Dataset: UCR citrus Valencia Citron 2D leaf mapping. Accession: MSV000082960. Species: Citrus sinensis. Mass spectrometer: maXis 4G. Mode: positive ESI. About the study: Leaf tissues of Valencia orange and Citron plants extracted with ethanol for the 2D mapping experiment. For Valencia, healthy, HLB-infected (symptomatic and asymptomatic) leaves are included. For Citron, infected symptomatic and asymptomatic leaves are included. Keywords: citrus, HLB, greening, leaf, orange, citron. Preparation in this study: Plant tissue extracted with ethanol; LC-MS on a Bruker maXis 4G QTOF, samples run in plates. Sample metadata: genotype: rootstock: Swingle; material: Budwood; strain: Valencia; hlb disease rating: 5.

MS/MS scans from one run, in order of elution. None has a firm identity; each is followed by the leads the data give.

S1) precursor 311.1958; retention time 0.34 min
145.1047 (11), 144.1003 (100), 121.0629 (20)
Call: Candidate ion formulas, none certain: C16H27N2O4+ 0.27.

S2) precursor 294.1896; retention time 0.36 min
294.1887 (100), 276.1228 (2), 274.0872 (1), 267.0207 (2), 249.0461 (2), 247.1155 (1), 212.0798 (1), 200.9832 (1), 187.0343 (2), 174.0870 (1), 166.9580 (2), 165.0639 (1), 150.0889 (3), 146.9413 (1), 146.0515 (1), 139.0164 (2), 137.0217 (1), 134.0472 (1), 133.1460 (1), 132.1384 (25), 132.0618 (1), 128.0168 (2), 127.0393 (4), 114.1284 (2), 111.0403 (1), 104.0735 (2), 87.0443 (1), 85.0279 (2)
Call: Candidate ion formulas, none certain: C13H28NO6+ 0.36. Neutral losses: C6H10O5 to 132.1384. Low-mass fragments fit 132.1384 C7H18NO+, 114.1284 C7H16N+.

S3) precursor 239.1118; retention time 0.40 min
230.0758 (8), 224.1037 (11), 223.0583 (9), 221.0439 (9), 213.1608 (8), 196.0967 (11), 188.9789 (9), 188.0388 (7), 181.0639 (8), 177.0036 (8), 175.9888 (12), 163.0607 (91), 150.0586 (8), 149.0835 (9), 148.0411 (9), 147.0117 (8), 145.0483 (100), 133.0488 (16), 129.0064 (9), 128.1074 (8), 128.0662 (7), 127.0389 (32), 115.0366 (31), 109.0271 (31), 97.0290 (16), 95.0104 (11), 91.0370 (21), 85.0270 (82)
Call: Tentative composition C9H19O7+. Confidence 0.60.
Structure candidates for C9H18O7 [M+H]+, most likely first: 2-Hydroxypropyl beta-D-glucopyranoside, CC(O)COC1OC(CO)C(O)C(O)C1O: 0.18; 2-(hydroxymethyl)-6-(1-hydroxypropoxy)oxane-3,4,5-triol, CCC(O)OC1OC(CO)C(O)C(O)C1O: 0.14; 2-(hydroxymethyl)-6-(2-methoxyethoxy)oxane-3,4,5-triol, COCCOC1OC(CO)C(O)C(O)C1O: 0.06; COCOC1C(OC)OC(CO)C(O)C1O: 0.03; other: 0.59
Peak assignments: 85.0270 C4H5O2+; 91.0370 C3H7O3+; 95.0104 C5H3O2+; 97.0290 C5H5O2+; 109.0271 C6H5O2+; 115.0366 C5H7O3+; 127.0389 C6H7O3+; 133.0488 C5H9O4+; 145.0483 C6H9O4+; 163.0607 C6H11O5+

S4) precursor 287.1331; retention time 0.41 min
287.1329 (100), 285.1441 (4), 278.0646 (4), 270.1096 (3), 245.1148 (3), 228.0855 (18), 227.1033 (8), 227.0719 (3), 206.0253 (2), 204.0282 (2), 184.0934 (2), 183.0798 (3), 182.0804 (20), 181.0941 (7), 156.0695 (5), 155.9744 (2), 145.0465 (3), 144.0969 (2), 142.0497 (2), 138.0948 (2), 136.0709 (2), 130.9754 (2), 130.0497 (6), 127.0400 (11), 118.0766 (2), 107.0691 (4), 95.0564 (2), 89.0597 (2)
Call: Ion C11H19N4O5+, likely [M+H]+ of C11H18N4O5; structure open. Likely class: Carboxylic acids and derivatives. This scan alone may not settle the call. Confidence 0.86.
Structure candidates for C11H18N4O5 [M+H]+, most likely first: NC(N)=NCCCC(C(=O)O)N1C(=O)CCC1C(=O)O: 0.07; NC(N)=NCCCC(C(=O)O)N1CC(C(=O)O)CC1=O: 0.06; other: 0.87
Peak assignments: 89.0597 C4H9O2+; 107.0691 C4H11O3+; 130.0497 C5H8NO3+; 136.0709 C3H10N3O3+; 142.0497 C6H8NO3+; 181.0941 C9H13N2O2+; 182.0804 C9H12NO3+; 227.1033 C10H15N2O4+; 228.0855 C10H14NO5+; 270.1096 C11H16N3O5+; 287.1329 precursor

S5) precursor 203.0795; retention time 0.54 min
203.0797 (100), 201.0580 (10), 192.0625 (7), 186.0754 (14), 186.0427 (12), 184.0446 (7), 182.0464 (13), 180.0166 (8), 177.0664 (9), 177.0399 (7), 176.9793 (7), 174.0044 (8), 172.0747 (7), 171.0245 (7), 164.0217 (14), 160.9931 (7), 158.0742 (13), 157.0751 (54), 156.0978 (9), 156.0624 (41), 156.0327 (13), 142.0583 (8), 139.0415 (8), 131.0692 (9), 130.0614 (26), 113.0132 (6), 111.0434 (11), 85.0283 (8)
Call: Tentative composition C11H11N2O2+. This scan alone may not settle the call.

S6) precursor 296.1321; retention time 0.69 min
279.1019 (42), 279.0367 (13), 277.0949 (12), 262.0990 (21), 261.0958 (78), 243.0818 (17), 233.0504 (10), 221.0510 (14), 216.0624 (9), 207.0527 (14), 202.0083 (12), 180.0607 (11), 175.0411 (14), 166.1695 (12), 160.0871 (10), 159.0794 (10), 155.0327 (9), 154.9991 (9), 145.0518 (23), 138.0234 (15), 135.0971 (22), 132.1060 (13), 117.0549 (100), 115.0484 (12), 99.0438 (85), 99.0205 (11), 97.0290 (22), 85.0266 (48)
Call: Tentative composition C11H22NO8+. This ion alone may not settle the call. Confidence 0.88.
Peak assignments: 85.0266 C4H5O2+; 97.0290 C5H5O2+; 99.0438 C5H7O2+; 117.0549 C5H9O3+; 155.0327 C7H7O4+; 243.0818 C11H15O6+; 261.0958 C11H17O7+

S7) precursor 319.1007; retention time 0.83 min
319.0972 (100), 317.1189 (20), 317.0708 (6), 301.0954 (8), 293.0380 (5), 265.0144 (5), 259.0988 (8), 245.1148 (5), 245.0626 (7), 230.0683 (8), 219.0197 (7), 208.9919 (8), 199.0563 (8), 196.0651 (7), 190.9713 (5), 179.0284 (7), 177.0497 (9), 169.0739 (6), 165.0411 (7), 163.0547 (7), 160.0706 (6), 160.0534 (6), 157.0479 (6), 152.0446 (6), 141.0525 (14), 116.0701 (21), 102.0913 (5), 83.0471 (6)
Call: Neutral losses: C6H10O5 to 157.0479. Low-mass fragments fit 116.0701 C5H10NO2+.

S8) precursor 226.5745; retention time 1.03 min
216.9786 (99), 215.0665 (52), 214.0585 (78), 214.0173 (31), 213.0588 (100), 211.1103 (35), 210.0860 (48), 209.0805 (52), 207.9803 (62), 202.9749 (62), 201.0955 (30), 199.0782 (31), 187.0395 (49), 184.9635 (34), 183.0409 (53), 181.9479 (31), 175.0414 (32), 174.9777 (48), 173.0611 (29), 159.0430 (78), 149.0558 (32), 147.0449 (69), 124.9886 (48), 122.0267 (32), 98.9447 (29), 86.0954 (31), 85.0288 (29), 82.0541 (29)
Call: No annotation.

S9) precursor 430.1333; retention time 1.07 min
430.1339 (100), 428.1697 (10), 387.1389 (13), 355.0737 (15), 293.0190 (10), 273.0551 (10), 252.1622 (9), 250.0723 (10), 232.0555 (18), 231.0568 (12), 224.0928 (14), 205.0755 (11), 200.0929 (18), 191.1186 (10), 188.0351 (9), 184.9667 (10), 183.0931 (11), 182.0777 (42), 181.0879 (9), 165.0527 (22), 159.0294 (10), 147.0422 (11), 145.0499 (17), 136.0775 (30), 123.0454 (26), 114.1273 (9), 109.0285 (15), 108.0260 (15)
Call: Neutral losses: C6H12O6 to 250.0723. Low-mass fragments fit 114.1273 C7H16N+.

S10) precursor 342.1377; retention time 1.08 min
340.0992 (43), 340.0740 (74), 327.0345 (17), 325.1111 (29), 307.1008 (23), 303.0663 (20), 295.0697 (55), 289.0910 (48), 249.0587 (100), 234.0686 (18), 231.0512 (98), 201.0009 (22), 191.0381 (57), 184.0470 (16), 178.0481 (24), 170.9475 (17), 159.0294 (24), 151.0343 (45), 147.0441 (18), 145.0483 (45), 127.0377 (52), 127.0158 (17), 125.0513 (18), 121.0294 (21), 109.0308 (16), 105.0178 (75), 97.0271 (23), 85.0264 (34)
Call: Tentative composition C12H24NO10+. Confidence 0.61.
Peak assignments: 85.0264 C4H5O2+; 97.0271 C5H5O2+; 105.0178 C3H5O4+; 121.0294 C7H5O2+; 127.0377 C6H7O3+; 145.0483 C6H9O4+; 147.0441 C9H7O2+; 159.0294 C6H7O5+; 178.0481 C9H8NO3+; 249.0587 C9H13O8+; 289.0910 C12H17O8+; 307.1008 C12H19O9+; 325.1111 C12H21O10+

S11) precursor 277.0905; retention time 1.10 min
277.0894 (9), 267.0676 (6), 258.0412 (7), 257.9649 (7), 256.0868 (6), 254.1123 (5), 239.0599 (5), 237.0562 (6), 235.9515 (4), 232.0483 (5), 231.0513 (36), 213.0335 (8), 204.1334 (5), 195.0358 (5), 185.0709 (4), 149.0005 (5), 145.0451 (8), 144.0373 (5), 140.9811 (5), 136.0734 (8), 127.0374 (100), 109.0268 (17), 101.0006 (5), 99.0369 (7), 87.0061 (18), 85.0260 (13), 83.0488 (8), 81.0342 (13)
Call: Tentative composition C11H17O8+. Confidence 0.87.
Peak assignments: 81.0342 C5H5O+; 83.0488 C5H7O+; 85.0260 C4H5O2+; 87.0061 C3H3O3+; 109.0268 C6H5O2+; 127.0374 C6H7O3+; 237.0562 C8H13O8+; 277.0894 precursor

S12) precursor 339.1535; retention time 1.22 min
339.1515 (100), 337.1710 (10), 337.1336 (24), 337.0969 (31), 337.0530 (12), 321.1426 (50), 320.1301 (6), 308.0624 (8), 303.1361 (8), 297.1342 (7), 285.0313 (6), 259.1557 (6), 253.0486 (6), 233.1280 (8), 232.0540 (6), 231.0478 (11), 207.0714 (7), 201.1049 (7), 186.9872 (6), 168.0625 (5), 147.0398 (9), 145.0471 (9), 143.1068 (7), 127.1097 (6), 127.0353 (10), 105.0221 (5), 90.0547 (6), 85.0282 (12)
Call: Neutral losses: H2O to 321.1426. Low-mass fragments fit 90.0547 C3H8NO2+.

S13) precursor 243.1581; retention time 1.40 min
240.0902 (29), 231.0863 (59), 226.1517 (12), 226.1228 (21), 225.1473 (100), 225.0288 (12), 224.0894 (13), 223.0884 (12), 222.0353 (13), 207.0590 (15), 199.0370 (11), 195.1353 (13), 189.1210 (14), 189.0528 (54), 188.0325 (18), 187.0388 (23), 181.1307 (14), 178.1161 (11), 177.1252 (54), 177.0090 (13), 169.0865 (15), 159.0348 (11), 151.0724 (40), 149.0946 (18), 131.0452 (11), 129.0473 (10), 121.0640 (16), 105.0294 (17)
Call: Neutral losses: H2O to 225.1473.

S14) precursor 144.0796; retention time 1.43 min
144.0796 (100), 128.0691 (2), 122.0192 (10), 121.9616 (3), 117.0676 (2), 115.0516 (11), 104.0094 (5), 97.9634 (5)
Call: Tentative composition C10H10N+. This scan alone may not settle the call.

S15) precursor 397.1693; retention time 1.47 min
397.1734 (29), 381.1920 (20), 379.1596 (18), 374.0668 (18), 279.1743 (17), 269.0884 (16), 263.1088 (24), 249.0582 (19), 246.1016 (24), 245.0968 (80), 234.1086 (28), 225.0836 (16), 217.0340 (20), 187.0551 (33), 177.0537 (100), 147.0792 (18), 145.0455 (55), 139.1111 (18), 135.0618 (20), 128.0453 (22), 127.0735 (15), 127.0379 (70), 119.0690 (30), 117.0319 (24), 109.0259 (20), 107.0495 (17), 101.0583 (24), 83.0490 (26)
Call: Candidate ion formulas, none certain: C17H25N4O7+ 0.15. Neutral losses: H2O to 379.1596. Low-mass fragments fit 119.0690 C5H11O3+.

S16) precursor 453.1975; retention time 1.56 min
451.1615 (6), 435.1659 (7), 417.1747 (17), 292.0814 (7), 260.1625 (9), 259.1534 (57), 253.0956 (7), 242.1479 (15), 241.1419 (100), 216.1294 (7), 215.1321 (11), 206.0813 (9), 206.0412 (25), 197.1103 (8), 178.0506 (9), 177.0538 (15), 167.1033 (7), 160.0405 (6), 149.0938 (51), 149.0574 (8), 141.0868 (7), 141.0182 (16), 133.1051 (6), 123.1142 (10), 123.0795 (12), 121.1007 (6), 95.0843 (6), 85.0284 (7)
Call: Neutral losses: 2 H2O to 417.1747. Low-mass fragments fit 85.0284 C4H5O2+.

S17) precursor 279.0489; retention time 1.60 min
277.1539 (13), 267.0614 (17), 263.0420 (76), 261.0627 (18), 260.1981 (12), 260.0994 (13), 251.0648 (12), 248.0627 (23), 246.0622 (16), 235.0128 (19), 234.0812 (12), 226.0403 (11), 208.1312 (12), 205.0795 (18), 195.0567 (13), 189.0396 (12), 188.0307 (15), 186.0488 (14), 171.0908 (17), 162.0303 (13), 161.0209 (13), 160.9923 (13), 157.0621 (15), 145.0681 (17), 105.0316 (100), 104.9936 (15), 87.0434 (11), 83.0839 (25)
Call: Low-mass fragments fit 87.0434 C4H7O2+, 83.0839 C6H11+.

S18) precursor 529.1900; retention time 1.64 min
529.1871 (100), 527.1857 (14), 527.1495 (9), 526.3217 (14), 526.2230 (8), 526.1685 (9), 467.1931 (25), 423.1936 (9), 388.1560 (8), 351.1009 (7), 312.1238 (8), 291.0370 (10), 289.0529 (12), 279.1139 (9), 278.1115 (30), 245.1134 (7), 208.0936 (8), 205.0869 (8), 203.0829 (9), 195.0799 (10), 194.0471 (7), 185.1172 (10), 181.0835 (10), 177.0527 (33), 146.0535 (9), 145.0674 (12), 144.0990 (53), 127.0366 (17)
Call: Tentative composition C22H34NaO13+. This ion alone may not settle the call.

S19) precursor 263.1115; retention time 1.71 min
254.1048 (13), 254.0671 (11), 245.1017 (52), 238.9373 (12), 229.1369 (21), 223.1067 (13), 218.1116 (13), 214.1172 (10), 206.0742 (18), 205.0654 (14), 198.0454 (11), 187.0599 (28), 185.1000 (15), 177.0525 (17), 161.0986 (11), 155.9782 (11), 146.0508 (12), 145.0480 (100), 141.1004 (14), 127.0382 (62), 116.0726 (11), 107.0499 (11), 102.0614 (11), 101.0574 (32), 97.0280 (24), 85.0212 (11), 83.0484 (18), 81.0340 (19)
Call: Tentative composition C11H19O7+. Confidence 0.83.
Peak assignments: 81.0340 C5H5O+; 83.0484 C5H7O+; 97.0280 C5H5O2+; 101.0574 C5H9O2+; 107.0499 C7H7O+; 127.0382 C6H7O3+; 145.0480 C6H9O4+; 177.0525 C10H9O3+; 187.0599 C8H11O5+; 245.1017 C11H17O6+
